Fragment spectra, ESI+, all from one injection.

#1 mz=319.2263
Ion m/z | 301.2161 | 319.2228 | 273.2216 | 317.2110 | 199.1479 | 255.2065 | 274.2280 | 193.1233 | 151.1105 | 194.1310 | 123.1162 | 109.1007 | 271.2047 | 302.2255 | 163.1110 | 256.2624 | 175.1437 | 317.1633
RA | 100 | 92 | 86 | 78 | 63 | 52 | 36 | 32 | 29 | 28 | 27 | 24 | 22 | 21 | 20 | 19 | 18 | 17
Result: Neutral losses: H2O to 301.2161, CH2O2 to 273.2216. Formula candidates: C20H31O3+ (54% of fragment height). If C20H31O3+: main product ions: 301.2161 C20H29O2+, 273.2216 C19H29O+, 271.2047 C19H27O+, 199.1479 C15H19+, 163.1110 C11H15O+, 123.1162 C9H15+, 109.1007 C8H13+. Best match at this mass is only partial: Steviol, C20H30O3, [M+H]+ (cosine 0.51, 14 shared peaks). Retention time: 4.6 min.

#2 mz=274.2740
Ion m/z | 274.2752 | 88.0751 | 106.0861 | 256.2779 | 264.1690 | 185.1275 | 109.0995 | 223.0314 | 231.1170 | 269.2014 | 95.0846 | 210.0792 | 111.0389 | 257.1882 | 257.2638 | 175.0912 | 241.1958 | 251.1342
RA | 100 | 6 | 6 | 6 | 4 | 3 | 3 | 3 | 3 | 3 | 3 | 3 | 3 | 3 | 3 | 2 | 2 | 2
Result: Composition C16H36NO2+; not identified further. Retention time: 4.6 min.

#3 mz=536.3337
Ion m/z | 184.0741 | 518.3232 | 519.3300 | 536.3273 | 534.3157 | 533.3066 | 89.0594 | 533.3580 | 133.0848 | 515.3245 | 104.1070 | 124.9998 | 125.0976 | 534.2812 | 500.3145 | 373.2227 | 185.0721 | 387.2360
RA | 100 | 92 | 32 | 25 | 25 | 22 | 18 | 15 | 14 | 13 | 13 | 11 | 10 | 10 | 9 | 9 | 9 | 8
assignment | C5H15NO4P+ | C26H49NO7P+ | - | - | - | - | C4H9O2+ | - | C6H13O3+ | - | C5H14NO+ | C2H6O4P+ | - | - | C26H47NO6P+ | - | - | -
Result: A weak lead: PC 18:1, C26H50NO8P, [M+H]+. A better scan would help confirm this. Estimated probability 0.54. Retention time: 4.7 min.

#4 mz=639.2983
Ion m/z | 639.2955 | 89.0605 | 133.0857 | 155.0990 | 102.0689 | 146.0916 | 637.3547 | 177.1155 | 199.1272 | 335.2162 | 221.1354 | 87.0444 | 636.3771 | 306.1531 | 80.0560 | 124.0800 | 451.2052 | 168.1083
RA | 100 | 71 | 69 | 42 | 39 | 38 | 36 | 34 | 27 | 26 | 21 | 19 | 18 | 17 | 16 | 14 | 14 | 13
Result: Small ions: 146.0916 C5H12N3O2+, 133.0857 C6H13O3+, 87.0444 C4H7O2+. Often a marker: 133.0857 (polyethylene glycol unit); isomers are possible. Retention time: 4.6 min.

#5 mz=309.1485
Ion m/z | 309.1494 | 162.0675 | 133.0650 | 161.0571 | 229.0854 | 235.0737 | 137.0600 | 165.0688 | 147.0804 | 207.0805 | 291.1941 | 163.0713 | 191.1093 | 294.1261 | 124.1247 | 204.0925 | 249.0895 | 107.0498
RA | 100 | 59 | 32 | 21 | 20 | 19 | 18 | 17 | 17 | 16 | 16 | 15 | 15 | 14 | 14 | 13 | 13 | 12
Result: Composition C20H21O3+; not identified further. Retention time: 4.6 min.

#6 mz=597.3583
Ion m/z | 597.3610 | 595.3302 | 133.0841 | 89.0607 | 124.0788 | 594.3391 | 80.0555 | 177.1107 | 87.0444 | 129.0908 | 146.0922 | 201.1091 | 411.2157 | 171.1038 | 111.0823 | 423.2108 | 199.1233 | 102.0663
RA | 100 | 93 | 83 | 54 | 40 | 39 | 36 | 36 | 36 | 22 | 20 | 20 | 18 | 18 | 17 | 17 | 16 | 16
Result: Small ions: 146.0922 C5H12N3O2+, 129.0908 C7H13O2+, 102.0663 C3H8N3O+, 87.0444 C4H7O2+. Retention time: 4.7 min.

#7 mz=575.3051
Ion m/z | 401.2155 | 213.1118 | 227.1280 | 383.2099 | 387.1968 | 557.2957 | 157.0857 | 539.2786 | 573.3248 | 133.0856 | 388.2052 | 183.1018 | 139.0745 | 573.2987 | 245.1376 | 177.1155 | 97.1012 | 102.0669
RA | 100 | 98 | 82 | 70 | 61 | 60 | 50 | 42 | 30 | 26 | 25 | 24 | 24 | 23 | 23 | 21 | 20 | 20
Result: Best ion formula, uncertain: C28H47O12+. Retention time: 4.7 min.

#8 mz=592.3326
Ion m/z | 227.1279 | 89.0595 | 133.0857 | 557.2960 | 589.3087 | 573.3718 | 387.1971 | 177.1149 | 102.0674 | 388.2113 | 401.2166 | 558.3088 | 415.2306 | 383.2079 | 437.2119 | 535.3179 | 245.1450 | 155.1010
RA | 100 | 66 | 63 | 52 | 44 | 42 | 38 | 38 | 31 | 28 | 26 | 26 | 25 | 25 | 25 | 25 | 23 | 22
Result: Best ion formula, uncertain: C28H50NO12+. A better scan would help confirm this. Retention time: 4.7 min.

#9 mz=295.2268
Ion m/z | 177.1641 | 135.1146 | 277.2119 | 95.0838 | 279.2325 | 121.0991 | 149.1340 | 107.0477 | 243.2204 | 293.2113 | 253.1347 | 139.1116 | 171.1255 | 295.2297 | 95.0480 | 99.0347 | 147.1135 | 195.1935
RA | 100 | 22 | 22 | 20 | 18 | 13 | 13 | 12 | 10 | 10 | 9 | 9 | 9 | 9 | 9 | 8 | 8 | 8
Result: Composition C18H31O3+; not identified further. Retention time: 4.7 min.

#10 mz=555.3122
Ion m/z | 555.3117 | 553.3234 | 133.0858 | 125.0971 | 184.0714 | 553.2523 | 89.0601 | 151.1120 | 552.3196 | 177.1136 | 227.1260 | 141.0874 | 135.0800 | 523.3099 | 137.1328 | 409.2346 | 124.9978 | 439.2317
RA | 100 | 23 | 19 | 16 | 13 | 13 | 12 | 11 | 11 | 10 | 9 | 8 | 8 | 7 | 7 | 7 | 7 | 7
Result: Small ions: 151.1120 C10H15O+, 137.1328 C10H17+, 133.0858 C6H13O3+, 89.0601 C4H9O2+. Often a marker: 133.0858 (polyethylene glycol unit), 89.0601 (polyethylene glycol unit); isomers are possible. Retention time: 4.7 min.

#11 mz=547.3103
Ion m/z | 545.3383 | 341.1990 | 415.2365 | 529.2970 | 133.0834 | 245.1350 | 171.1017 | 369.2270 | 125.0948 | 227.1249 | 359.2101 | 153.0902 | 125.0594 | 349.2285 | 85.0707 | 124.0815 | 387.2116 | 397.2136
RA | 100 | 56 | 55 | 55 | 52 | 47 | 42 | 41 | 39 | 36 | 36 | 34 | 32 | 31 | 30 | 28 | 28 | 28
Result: Small ions: 171.1017 C9H15O3+, 125.0594 C7H9O2+. Retention time: 4.6 min.

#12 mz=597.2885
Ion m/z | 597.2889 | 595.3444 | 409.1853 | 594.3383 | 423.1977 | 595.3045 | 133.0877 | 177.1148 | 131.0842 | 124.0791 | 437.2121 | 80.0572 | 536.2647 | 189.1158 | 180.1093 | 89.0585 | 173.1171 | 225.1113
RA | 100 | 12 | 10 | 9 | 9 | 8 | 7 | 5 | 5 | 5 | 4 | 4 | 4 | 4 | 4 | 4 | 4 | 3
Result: Best ion formula, uncertain: C28H46NaO12+. A better scan would help confirm this. Retention time: 4.7 min.

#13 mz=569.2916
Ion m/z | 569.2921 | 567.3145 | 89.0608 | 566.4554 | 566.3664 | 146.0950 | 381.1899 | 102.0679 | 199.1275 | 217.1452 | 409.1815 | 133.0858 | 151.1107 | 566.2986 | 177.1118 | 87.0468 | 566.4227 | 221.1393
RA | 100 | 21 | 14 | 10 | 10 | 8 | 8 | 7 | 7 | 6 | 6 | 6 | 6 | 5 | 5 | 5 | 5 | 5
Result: Small ions: 133.0858 C6H13O3+. Often a marker: 133.0858 (polyethylene glycol unit); isomers are possible. Retention time: 4.6 min.

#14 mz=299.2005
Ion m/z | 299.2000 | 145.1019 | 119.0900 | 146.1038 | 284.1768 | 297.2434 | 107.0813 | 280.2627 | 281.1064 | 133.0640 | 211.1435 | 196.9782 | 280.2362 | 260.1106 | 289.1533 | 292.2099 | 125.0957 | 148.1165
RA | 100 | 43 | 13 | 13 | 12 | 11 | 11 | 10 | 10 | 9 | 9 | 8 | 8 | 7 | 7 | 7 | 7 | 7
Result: Best ion formula, uncertain: C20H27O2+. Retention time: 4.7 min.

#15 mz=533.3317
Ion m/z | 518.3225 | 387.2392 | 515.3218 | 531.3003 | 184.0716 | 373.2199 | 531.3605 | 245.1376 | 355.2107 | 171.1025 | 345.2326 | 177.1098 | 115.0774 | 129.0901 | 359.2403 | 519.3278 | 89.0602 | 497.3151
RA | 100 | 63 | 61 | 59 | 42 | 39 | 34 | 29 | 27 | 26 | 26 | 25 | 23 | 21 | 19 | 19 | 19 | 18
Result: Neutral losses: H2O to 515.3218. Small ions: 89.0602 C4H9O2+. Often a marker: 89.0602 (polyethylene glycol unit); isomers are possible. Retention time: 4.7 min.
